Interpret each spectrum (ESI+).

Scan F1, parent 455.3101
437.3007:100[C24H41N2O5+] 84.0809:54[C5H10N+] 438.3054:26 130.0864:20[C6H12NO2+] 455.3124:16[C24H43N2O6+ precursor] 164.0707:11[C9H10NO2+] 290.2118:10[C18H28NO2+] 419.2905:10[C24H39N2O4+] 392.2791:10[C23H38NO4+] 86.0965:9[C5H12N+] 308.2220:9[C18H30NO3+] 330.0910:8 136.0762:8[C8H10NO+] 180.1022:7[C10H14NO2+] 81.0700:7[C6H9+] 97.1014:6[C7H13+] 128.1436:5[C8H18N+] 107.0854:5[C8H11+] 91.8899:5 91.8927:5 438.3329:5 120.0811:5[C8H10N+] 124.0760:4[C7H10NO+] 85.0842:4 166.0864:4[C9H12NO2+] 93.0700:4[C7H9+] 303.1702:4 194.1908:4 125.0965:4 69.0703:4 147.1128:4 82.0653:4 133.1015:4 333.1079:3 384.7345:3 143.0806:3
Result: C24H43N2O6+; most likely C24H42N2O6 as [M+H]+. No structure assigned. (p = 0.70). Eluted at 3.4 min.

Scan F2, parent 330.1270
182.0638:100[C9H12NOS+ (piece *SCc1ncc(C)c(OC)c1C)] 330.1270:86[C17H20N3O2S+ precursor] 123.0443:81[C7H7O2+] 149.0712:49[C8H9N2O+ (piece *c1nc2ccc(OC)cc2[nH]1)] 168.1022:31[C9H14NO2+] 120.0811:29[C8H10N+] 312.2536:24 294.2427:24 107.0856:22[C8H11+] 151.0994:20[C9H13NO+•] 81.0700:18[C6H9+] 116.0708:18[C5H10NO2+] 86.0965:16[C5H12N+] 123.0807:15[C8H11O+] 121.1014:15[C9H13+] 93.0701:14[C7H9+] 136.0762:14[C8H10NO+ (piece *c1ncc(C)c(OC)c1C)] 208.0969:13 69.0702:13[C5H9+] 209.1177:13 163.1116:13[C11H15O+] 84.0809:13[C5H10N+] 95.0855:12[C7H11+] 183.0676:12 150.0919:12[C9H12NO+ (piece *Cc1ncc(C)c(OC)c1C)] 149.0599:11[C9H9O2+] 97.1014:11[C7H13+] 277.0851:11 188.0711:10[C11H10NO2+] 297.1476:10[C17H19N3O2+•] 109.1014:10[C8H13+] 144.0810:10[C10H10N+] 83.0857:10[C6H11+] 145.1012:9[C11H13+] 159.0919:9[C10H11N2+] 135.0807:9[C9H11O+]
Result: Likely Ufiprazole, COc1ccc2nc(SCc3ncc(C)c(OC)c3C)[nH]c2c1 (C17H19N3O2S, [M+H]+). Class: Benzimidazoles. (p = 0.77). Eluted at 3.1 min.
Structure candidates for C17H19N3O2S [M+H]+, most likely first: Ufiprazole, COc1ccc2nc(SCc3ncc(C)c(OC)c3C)[nH]c2c1 (77%); COc1c(C)cnc(CSC2=Nc3nc(CO)ccc3C2)c1C (6%); COc1ccc2[nH]c(SCc3ncc(C)c(OC)c3C)cc2n1 (3%); none of these (14%)

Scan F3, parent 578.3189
70.0655:100[C4H8N+] 229.1548:69[C11H21N2O3+] 86.0965:59[C5H12N+] 136.0760:44[C8H10NO+] 120.0810:39[C8H10N+] 89.0597:31 103.0391:30[C4H7O3+] 72.0811:27[C4H10N+] 208.0972:23[C11H14NO3+] 133.0862:21 201.1238:21[C9H17N2O3+] 87.0442:19[C4H7O2+] 91.8911:17 84.0809:17[C5H10N+] 215.1395:14[C10H19N2O3+] 287.0551:13[C15H11O6+] 116.0708:12[C5H10NO2+] 110.0715:11[C5H8N3+] 173.1289:10[C8H17N2O2+] 129.1026:10[C6H13N2O+] 245.0454:9 84.0447:9[C4H6NO+] 551.3887:9 288.0583:9[C8H10N5O7+] 73.0288:8[C3H5O2+] 230.1586:8 102.0550:7[C4H8NO2+] 196.1447:7[C10H18N3O+] 187.1080:7[C8H15N2O3+] 95.0490:7[C6H7O+] 189.0883:7 132.1023:7[C6H14NO2+] 358.1750:7 202.0832:6[C7H12N3O4+] 71.0690:6 130.0869:6[C6H12NO2+]
Result: C28H44N5O8+; most likely C28H43N5O8 as [M+H]+. No structure assigned. (p = 0.78). Eluted at 2.7 min.

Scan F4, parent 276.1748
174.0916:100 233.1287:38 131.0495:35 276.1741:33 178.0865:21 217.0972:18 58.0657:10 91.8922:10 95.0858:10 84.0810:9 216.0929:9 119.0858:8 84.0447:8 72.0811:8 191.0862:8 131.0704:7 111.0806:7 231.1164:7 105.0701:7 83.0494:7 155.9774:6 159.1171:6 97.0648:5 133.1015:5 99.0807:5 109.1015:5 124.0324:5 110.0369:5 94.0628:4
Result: The ion is C20H22N+. This ion alone may not settle the call. Some main peaks are unassigned, so the spectrum may be mixed. Eluted at 3.1 min.

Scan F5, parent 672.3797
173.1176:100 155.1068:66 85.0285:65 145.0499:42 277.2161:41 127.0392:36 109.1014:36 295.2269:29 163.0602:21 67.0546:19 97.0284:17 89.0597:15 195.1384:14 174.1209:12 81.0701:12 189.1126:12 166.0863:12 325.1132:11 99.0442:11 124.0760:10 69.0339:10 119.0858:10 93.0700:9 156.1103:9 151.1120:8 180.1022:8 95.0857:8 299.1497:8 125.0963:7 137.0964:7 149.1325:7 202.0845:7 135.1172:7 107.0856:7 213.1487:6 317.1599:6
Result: Formula candidates: C30H58NO15+ 0.86. If C30H58NO15+: main product ions: 325.1132 C12H21O10+, 317.1599 C15H25O7+, 299.1497 C15H23O6+, 295.2269 C18H31O3+, 277.2161 C18H29O2+, 213.1487 C12H21O3+, 195.1384 C12H19O2+, 189.1126 C9H17O4+, 180.1022 C10H14NO2+, 173.1176 C9H17O3+, 166.0863 C9H12NO2+, 163.0602 C6H11O5+, 155.1068 C9H15O2+, 151.1120 C10H15O+, 149.1325 C11H17+, 145.0499 C6H9O4+, 137.0964 C9H13O+, 135.1172 C10H15+, 127.0392 C6H7O3+, 125.0963 C8H13O+, 119.0858 C9H11+, 109.1014 C8H13+, 107.0856 C8H11+, 99.0442 C5H7O2+, 97.0284 C5H5O2+, 95.0857 C7H11+, 93.0700 C7H9+, 89.0597 C4H9O2+, 85.0285 C4H5O2+, 81.0701 C6H9+, 69.0339 C4H5O+, 67.0546 C5H7+. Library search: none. Eluted at 3.4 min.

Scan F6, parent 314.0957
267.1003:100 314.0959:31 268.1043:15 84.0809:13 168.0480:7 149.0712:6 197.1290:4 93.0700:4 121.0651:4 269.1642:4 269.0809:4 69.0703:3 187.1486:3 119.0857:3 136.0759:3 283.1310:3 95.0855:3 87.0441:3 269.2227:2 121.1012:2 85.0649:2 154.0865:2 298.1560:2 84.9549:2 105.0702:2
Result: Formula candidates: C16H16N3O2S+ 0.71. The first would be C16H15N3O2S as [M+H]+. If C16H16N3O2S+: main product ions: 168.0480 C8H10NOS+, 149.0712 C8H9N2O+, 93.0700 C7H9+, 84.0809 C5H10N+. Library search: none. Eluted at 3.1 min.

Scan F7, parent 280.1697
262.1591:100[C19H20N+] 280.1697:70[C19H22NO+ precursor] 231.1168:64[C18H15+] 249.1273:59[C18H17O+] 216.0937:40[C17H12+•] 70.0654:27[C4H8N+] 191.0858:24[C15H11+] 263.1629:20 121.0649:17[C8H9O+] 232.1201:16 107.0492:16[C7H7O+] 105.0698:14[C8H9+] 250.1310:12 250.1590:11[C18H20N+] 205.1015:11[C16H13+] 236.0377:10 217.0970:10 133.0651:8[C9H9O+] 153.0701:8[C12H9+] 216.9511:7 215.0858:7 81.0700:6[C6H9+] 155.0857:6[C12H11+] 193.1017:6[C15H13+] 129.0699:6[C10H9+] 72.0811:5[C4H10N+] 207.0807:5[C15H11O+] 91.0544:5[C7H7+ benzyl/tropylium] 117.0700:5[C9H9+] 91.8906:4 239.0596:4 86.0965:4[C5H12N+] 94.0650:4[C6H8N+] 229.1015:4 95.0857:4[C7H11+] 219.1168:4[C17H15+]
Result: Likely E-10-Hydroxynortriptyline, CNCCC=C1c2ccccc2CC(O)c2ccccc21 (C19H21NO, [M+H]+). Class: Dibenzocycloheptenes. (p = 0.71). Eluted at 3.2 min.
Structure candidates for C19H21NO [M+H]+, most likely first: E-10-Hydroxynortriptyline, CNCCC=C1c2ccccc2CC(O)c2ccccc21 (71%); none of these (29%)

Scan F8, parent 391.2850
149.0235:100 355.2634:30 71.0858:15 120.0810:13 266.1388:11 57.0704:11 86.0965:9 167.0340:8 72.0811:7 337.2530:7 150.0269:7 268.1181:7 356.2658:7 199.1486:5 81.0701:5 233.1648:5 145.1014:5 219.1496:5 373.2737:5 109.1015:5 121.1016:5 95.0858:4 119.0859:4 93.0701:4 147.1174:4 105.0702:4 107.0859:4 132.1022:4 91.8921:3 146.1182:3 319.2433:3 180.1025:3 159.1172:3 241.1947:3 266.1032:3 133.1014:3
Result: Precursor loses 2 H2O to 355.2634. Formula candidates: C24H39O4+ 0.82. If C24H39O4+: fragment formulas: 373.2737 C24H37O3+, 355.2634 C24H35O2+, 337.2530 C24H33O+, 199.1486 C15H19+, 167.0340 C8H7O4+, 149.0235 C8H5O3+, 147.1174 C11H15+, 145.1014 C11H13+, 121.1016 C9H13+, 119.0859 C9H11+, 109.1015 C8H13+, 95.0858 C7H11+, 93.0701 C7H9+, 81.0701 C6H9+, 71.0858 C5H11+, 57.0704 C4H9+. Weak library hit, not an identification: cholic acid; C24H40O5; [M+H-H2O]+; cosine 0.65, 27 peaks. Eluted at 3.3 min.

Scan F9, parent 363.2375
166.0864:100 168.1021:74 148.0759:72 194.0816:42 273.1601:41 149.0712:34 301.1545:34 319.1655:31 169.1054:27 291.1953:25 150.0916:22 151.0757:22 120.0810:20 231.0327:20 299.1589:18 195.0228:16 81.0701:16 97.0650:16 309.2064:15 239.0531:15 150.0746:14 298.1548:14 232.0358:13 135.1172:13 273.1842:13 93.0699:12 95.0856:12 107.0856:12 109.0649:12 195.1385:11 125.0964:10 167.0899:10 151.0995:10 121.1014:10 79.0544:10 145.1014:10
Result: Precursor loses 3 H2O to 309.2064. Low-mass fragments fit 151.0757 C9H11O2+, 150.0916 C9H12NO+, 145.1014 C11H13+, 135.1172 C10H15+, 125.0964 C8H13O+, 121.1014 C9H13+, 120.0810 C8H10N+, 109.0649 C7H9O+, 107.0856 C8H11+, 97.0650 C6H9O+, 95.0856 C7H11+, 93.0699 C7H9+, 81.0701 C6H9+, 79.0544 C6H7+. Commonly read as 120.0810 (phenylalanine immonium), though other structures fit. Formula: undetermined. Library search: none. Eluted at 3.3 min.

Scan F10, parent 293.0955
86.0965:100[C5H12N+] 180.1021:63[C10H14NO2+] 293.0954:41[C14H17N2O3S+ precursor] 120.0810:35[C8H10N+] 166.0324:27[C8H8NOS+] 170.0967:14[C12H12N+] 249.1060:11[C13H17N2OS+] 184.1123:10[C13H14N+] 212.1070:10[C14H14NO+] 181.1054:8 69.0703:7[C5H9+] 174.1364:6 245.0962:6 124.0760:6[C7H10NO+] 238.1523:6 70.0655:6[C4H8N+] 276.1747:6 256.1628:5 239.1645:5 168.0657:5[C8H10NO3+] 87.0999:5 179.1432:5 263.1068:5 248.1397:5 58.0657:4[C3H8N+] 105.0701:4[C8H9+] 140.0710:4[C7H10NO2+] 91.8923:4 235.1119:4 72.0812:4 95.0855:4 91.0542:4 221.1539:4 233.1290:4 67.0546:4 259.0735:3
Result: Tentative composition C14H17N2O3S+. (p = 0.57). Eluted at 3.0 min.

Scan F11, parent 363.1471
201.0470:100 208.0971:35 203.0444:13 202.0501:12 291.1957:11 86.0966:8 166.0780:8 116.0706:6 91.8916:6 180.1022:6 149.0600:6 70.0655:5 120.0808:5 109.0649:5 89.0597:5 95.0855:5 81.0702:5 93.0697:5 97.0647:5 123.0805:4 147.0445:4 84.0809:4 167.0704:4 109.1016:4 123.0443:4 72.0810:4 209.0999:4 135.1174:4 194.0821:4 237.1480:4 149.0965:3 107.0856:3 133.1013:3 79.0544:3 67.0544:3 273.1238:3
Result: Low-mass fragments fit 120.0808 C8H10N+, 116.0706 C5H10NO2+, 86.0966 C5H12N+, 70.0655 C4H8N+. Formula candidates: C19H24ClN2O3+ 0.28. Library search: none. Eluted at 3.0 min.

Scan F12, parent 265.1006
206.0637:100[C11H12NOS+] 217.0973:86[C12H13N2O2+] 157.0763:84[C10H9N2+] 175.0871:77[C10H11N2O+] 158.0601:51[C10H8NO+] 195.1494:34 191.0404:27[C10H9NOS+•] 207.1132:23[C11H15N2O2+] 72.0811:18[C4H10N+] 91.8913:17 231.1017:16 158.0796:15 189.1027:13[C11H13N2O+] 207.0671:13 105.0699:12[C8H9+] 133.1015:12[C10H13+] 218.1011:12 265.1030:12[C13H17N2O2S+ precursor] 130.0656:11[C9H8N+] 136.1126:11[C9H14N+] 109.1013:10[C8H13+] 71.0495:10[C4H7O+] 95.0493:10[C6H7O+] 162.0914:10[C10H12NO+] 86.0966:9[C5H12N+] 120.0812:8[C8H10N+] 149.0238:8 161.0966:8[C11H13O+] 119.0858:7[C9H11+] 147.1177:7[C11H15+] 153.1387:7 149.0596:7[C9H9O2+] 195.1418:7 118.0867:6[C5H12NO2+] 67.0546:6[C5H7+] 229.7386:6
Result: C13H17N2O2S+; most likely C13H16N2O2S as [M+H]+. No structure assigned. (p = 0.84). Eluted at 3.1 min.
Structure candidates for C13H16N2O2S [M+H]+, most likely first: Thialbarbital, C=CCC1(C2C=CCCC2)C(=O)NC(=S)NC1=O (46%); none of these (54%)

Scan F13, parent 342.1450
342.1453:100[C18H20N3O4+ precursor] 247.0968:47[C14H15O4+] 202.0841:22 205.0496:22[C11H9O4+] 229.1547:17 289.1073:13 84.0809:10[C5H10N+] 325.1523:9 163.0389:9[C9H7O3+] 142.0866:9[C7H12NO2+] 310.1191:9[C17H16N3O3+] 95.0856:9[C7H11+] 93.0700:8[C7H9+] 70.0655:7[C4H8N+] 295.0959:7[C16H13N3O3+•] 147.0557:7[C8H7N2O+] 219.1019:7[C13H15O3+] 81.0701:7[C6H9+] 85.0648:6[C5H9O+] 206.0534:6 69.0703:6[C5H9+] 183.1495:5 124.0762:5[C7H10NO+] 55.0183:5[C3H3O+] 130.0867:5[C6H12NO2+] 67.0545:5[C5H7+] 116.0707:5[C5H10NO2+] 290.1117:5 86.0968:5[C5H12N+] 91.8923:4 111.0806:4[C7H11O+] 289.1812:4 120.0811:4[C8H10N+] 83.0494:4[C5H7O+] 89.0598:4 157.0135:4
Result: Tentative composition C18H20N3O4+. (p = 0.53). Eluted at 3.0 min.

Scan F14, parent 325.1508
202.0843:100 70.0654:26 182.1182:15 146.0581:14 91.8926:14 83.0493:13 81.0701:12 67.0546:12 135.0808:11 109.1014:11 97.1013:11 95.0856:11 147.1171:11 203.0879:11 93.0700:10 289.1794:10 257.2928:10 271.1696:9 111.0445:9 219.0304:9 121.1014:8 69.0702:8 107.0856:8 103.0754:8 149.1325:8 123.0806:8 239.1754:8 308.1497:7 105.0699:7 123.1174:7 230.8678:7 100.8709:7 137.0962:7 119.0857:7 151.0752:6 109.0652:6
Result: Low-mass fragments fit 149.1325 C11H17+, 147.1171 C11H15+, 137.0962 C9H13O+, 135.0808 C9H11O+, 123.1174 C9H15+, 123.0806 C8H11O+, 121.1014 C9H13+, 119.0857 C9H11+, 111.0445 C6H7O2+, 109.1014 C8H13+, 109.0652 C7H9O+, 107.0856 C8H11+, 105.0699 C8H9+, 103.0754 C5H11O2+, 97.1013 C7H13+, 95.0856 C7H11+, 93.0700 C7H9+, 83.0493 C5H7O+, 81.0701 C6H9+, 70.0654 C4H8N+, 69.0702 C5H9+, 67.0546 C5H7+. Commonly read as 70.0654 (proline immonium), though other structures fit. Formula candidates: C14H21N4O5+ 0.19. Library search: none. Eluted at 3.3 min.

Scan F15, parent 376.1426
245.0480:100[C10H13O5S+] 250.1074:45[C13H16NO4+] 261.1494:41 165.0914:38[C10H13O2+] 95.0856:26[C7H11+] 105.0701:23[C8H9+] 81.0701:23[C6H9+] 252.1232:21[C13H18NO4+] 127.0756:19[C7H11O2+] 123.1170:18[C9H15+] 121.1013:18[C9H13+] 124.0760:17 109.1015:17[C8H13+] 107.0858:16[C8H11+] 109.0650:15[C7H9O+] 67.0546:13[C5H7+] 290.1388:13[C16H20NO4+] 251.1113:13 341.1050:13[C16H21O6S+] 323.2591:13 97.0649:13[C6H9O+] 163.1119:13[C11H15O+] 155.1067:12[C9H15O2+] 135.1172:11[C10H15+] 85.0650:11[C5H9O+] 99.0805:11[C6H11O+] 137.0965:10[C9H13O+] 323.1855:10 149.1330:10[C11H17+] 206.1181:10[C12H16NO2+] 131.0858:10[C10H11+] 222.1124:9[C12H16NO3+] 305.1754:9 113.0596:9[C6H9O2+] 149.0963:9[C10H13O+] 111.0806:9[C7H11O+]
Result: Tentative composition C16H26NO7S+. (p = 0.53). Eluted at 3.4 min.

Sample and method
Organism or sample type: Homo sapiens
MS platform: Q Exactive
Preparation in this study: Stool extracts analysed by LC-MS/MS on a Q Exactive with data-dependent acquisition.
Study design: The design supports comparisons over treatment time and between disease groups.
Run details: material: feces; time: week 6; clinical group: Crohn's disease
Dataset: Untargeted Metabolomics Samples UCSD
Keywords: untargeted metabolomics, LCMS
